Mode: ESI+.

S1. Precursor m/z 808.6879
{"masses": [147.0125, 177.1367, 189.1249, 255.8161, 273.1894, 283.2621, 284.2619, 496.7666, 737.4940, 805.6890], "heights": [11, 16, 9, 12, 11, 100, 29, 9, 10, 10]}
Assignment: No confident formula. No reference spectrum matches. Retention 13.0 min.

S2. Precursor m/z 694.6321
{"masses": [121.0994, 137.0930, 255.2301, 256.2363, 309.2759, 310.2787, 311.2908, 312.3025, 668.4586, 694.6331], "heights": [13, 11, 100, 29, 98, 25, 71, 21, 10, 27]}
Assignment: C43H84NO5+; most likely C43H80O5 as [M+NH4]+. No structure assigned. Retention 12.1 min.

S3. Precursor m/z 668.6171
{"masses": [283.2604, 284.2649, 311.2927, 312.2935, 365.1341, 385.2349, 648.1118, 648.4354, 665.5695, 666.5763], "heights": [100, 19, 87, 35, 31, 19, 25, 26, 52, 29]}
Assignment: Best ion formula, uncertain: C41H82NO5+. Retention 11.7 min.

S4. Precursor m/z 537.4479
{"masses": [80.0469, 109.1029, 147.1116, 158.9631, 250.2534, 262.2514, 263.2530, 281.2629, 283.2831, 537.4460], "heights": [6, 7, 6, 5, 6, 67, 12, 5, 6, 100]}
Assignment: Best ion formula, uncertain: C31H62NaO5+. Another ion of the same compound would help confirm this. Retention 11.6 min.

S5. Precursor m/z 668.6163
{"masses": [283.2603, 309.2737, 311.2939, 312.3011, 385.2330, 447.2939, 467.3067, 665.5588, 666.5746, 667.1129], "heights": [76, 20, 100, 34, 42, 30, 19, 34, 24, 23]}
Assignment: Best ion formula, uncertain: C41H82NO5+. Some main peaks are unassigned, so the spectrum may be mixed. Retention 11.8 min.

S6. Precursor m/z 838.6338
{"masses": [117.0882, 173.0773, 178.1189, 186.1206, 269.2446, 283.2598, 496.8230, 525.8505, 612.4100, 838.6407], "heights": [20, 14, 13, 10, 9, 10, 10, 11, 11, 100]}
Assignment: Best ion formula, uncertain: C46H89NNaO10+. Another ion of the same compound would help confirm this. Retention 12.6 min.

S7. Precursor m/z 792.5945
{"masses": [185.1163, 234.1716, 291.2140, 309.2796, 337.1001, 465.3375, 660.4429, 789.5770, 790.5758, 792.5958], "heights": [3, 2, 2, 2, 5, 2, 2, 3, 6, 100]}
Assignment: Composition C44H83NNaO9+; not identified further. Another ion of the same compound would help confirm this. Retention 11.8 min.

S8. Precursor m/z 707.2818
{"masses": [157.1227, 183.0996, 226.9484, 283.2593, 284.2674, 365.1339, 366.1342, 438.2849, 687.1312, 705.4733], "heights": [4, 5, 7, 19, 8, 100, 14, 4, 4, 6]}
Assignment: Best ion formula, uncertain: C40H44NaO10+. A better scan would help confirm this. Retention 12.8 min.
Peaks:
183.0996 C8H16NaO3+
365.1339 C20H22NaO5+

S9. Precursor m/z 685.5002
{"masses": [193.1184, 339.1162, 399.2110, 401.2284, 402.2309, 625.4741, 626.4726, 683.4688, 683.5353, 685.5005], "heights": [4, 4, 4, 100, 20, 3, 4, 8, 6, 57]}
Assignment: Best ion formula, uncertain: C40H70NaO7+. Retention 11.4 min.
Peaks:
399.2110 C22H32NaO5+
401.2284 C22H34NaO5+
685.5005 precursor

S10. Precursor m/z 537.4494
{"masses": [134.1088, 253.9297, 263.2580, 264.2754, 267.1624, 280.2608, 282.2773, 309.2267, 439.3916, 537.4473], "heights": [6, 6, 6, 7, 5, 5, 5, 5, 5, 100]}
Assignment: Best ion formula, uncertain: C31H62NaO5+. Another ion of the same compound would help confirm this. Retention 11.6 min.

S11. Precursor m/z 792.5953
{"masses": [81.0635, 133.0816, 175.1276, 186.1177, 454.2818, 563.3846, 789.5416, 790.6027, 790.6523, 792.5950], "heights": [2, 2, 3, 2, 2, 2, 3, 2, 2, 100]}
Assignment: Best ion formula, uncertain: C44H83NNaO9+. Another ion of the same compound would help confirm this. Retention 11.8 min.

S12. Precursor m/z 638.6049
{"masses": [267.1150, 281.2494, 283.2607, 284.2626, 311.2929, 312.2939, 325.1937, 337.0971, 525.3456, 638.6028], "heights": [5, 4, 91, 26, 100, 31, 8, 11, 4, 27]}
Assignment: Best ion formula, uncertain: C40H80NO4+. A better scan would help confirm this. Retention 12.4 min.

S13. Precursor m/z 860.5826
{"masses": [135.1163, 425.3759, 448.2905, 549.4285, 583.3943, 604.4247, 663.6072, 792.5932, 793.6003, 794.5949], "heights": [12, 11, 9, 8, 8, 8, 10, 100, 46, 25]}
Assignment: Low-mass fragments fit 135.1163 C10H15+. No confident formula. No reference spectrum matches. Retention 11.9 min.

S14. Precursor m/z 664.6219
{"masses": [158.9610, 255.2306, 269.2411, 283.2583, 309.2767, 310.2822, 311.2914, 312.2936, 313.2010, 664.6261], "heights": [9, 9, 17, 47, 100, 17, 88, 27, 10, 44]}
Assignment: Best ion formula, uncertain: C42H82NO4+. Retention 12.9 min.

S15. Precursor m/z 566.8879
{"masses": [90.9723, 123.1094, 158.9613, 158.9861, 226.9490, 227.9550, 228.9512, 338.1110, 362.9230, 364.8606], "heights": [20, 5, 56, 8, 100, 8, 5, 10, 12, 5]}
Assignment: Likely inorganic or metal-containing ion. Retention 13.3 min.

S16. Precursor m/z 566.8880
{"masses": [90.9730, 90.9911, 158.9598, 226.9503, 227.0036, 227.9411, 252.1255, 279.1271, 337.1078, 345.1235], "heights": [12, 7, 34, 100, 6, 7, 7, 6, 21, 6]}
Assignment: Likely inorganic or metal-containing ion. Retention 13.3 min.

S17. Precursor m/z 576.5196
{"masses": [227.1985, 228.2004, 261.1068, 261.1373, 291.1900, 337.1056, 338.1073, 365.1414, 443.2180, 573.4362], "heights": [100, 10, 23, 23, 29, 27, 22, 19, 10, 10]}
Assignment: Best ion formula, uncertain: C33H70NO6+. A better scan would help confirm this. Retention 11.7 min.

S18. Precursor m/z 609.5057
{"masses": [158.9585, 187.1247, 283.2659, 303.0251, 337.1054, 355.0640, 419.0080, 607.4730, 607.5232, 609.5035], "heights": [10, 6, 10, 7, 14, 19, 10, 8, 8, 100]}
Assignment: Best ion formula, uncertain: C37H69O6+. A better scan would help confirm this. Retention 12.4 min.

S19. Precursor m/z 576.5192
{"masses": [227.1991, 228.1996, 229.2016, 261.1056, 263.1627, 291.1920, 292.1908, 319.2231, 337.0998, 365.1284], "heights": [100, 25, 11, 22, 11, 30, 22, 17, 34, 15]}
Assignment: C33H70NO6+; most likely C33H66O6 as [M+NH4]+. No structure assigned. Retention 11.5 min.

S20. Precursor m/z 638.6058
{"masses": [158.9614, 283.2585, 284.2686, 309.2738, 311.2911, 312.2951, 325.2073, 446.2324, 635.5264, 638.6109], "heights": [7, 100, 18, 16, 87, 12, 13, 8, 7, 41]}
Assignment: Best ion formula, uncertain: C40H80NO4+. A better scan would help confirm this. Some main peaks are unassigned, so the spectrum may be mixed. Retention 13.0 min.

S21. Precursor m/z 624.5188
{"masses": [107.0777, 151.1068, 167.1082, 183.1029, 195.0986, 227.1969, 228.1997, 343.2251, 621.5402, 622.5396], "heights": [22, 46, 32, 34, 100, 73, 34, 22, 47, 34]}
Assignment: Best ion formula, uncertain: C37H70NO6+. A better scan would help confirm this. Some main peaks are unassigned, so the spectrum may be mixed. Retention 11.5 min.

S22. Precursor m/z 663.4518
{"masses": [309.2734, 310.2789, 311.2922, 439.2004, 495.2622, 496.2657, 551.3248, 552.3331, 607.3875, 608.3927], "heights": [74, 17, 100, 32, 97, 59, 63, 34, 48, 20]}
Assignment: Best ion formula, uncertain: C42H64O4P+. Retention 12.6 min.

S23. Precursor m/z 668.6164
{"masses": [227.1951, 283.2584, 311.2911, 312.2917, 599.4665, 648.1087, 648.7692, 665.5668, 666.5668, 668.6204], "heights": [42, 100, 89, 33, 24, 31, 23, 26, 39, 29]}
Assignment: Best ion formula, uncertain: C41H82NO5+. Some main peaks are unassigned, so the spectrum may be mixed. Retention 11.5 min.

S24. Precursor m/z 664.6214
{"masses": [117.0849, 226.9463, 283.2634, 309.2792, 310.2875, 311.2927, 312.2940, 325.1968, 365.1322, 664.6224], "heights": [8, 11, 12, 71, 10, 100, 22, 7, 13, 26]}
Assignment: Best ion formula, uncertain: C42H82NO4+. Retention 12.4 min.
Peaks:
283.2634 C18H35O2+
309.2792 C20H37O2+
311.2927 C20H39O2+
664.6224 precursor

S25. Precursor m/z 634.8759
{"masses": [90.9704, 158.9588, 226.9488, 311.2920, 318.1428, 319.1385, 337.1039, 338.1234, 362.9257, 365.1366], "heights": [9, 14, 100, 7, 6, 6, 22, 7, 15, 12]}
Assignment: Likely inorganic or metal-containing ion. A better scan would help confirm this. Retention 13.3 min.

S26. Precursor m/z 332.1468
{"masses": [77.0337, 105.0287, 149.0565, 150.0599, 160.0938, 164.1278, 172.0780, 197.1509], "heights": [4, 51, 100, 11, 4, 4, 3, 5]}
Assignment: Best ion formula, uncertain: C18H22NO5+. A better scan would help confirm this. Some main peaks are unassigned, so the spectrum may be mixed. Retention 11.6 min.

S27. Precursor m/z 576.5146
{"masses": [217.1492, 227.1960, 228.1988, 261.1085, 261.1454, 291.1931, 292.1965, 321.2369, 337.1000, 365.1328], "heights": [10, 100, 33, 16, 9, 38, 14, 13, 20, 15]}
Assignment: Best ion formula, uncertain: C33H70NO6+. A better scan would help confirm this. Some main peaks are unassigned, so the spectrum may be mixed. Retention 11.7 min.

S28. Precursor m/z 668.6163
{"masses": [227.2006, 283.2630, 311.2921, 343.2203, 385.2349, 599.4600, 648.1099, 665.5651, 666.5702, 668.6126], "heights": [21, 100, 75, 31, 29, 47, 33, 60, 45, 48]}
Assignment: Best ion formula, uncertain: C41H82NO5+. Some main peaks are unassigned, so the spectrum may be mixed. Retention 11.6 min.

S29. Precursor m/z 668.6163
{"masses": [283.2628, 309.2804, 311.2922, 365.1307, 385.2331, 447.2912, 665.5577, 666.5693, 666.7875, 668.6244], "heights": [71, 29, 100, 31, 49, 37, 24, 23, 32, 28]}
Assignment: Best ion formula, uncertain: C41H82NO5+. Retention 11.8 min.

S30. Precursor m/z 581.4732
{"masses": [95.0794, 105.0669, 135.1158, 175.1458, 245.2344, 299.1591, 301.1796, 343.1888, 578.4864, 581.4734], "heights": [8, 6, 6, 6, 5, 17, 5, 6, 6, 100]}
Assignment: Composition C33H66NaO6+; not identified further. Another ion of the same compound would help confirm this. Retention 11.4 min.

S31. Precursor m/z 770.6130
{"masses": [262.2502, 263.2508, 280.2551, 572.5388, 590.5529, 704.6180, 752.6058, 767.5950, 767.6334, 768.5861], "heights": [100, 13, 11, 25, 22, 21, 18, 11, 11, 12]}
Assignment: Best ion formula, uncertain: C44H84NO9+. Some main peaks are unassigned, so the spectrum may be mixed. Retention 11.8 min.

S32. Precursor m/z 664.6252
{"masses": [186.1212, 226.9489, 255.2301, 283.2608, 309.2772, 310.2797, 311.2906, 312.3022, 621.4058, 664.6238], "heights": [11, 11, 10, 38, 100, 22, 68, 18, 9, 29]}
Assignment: Best ion formula, uncertain: C42H82NO4+. A better scan would help confirm this. Retention 13.1 min.

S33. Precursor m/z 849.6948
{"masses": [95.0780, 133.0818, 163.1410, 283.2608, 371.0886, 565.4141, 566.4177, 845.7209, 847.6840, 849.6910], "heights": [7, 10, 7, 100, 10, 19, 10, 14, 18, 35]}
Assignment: Best ion formula, uncertain: C55H93O6+. Retention 13.0 min.

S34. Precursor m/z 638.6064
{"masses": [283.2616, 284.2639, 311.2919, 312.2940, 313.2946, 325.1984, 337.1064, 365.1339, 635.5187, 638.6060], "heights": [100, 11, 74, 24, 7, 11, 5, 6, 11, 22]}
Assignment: Ranked ion formulas (unconfirmed): C40H80NO4+ (score 0.47, explains 33%). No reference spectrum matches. Retention 11.9 min.

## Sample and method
Source: Homo sapiens
MS platform: maXis
Study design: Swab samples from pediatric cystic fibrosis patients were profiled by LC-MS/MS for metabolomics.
Clinical group: pediatric cystic fibrosis
Method: maXis LC-MS/MS
Title: Pediatric CF samples
